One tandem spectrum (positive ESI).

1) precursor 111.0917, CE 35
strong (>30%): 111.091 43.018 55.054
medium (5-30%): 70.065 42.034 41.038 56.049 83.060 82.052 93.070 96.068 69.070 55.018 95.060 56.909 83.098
Main product ions: 70.065 C4H8N+, 55.054 C4H7+, 42.034 C2H4N+, 41.038 C3H5+. Ion formula C6H11N2+; adduct and structure open. The spectrum may be mixed. Eluted at 0.1 min.

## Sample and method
Source: Homo sapiens
Instrument: Thermo Orbitrap Fusion Lumos Tribrid
Sample: material: CAR-T cells; method: HILIC positive mode; treatment: rapamycin (mTOR inhibitor); health: leukemia, short-term responder to CD19 CAR T therapy; outcome: Short term responders
Title: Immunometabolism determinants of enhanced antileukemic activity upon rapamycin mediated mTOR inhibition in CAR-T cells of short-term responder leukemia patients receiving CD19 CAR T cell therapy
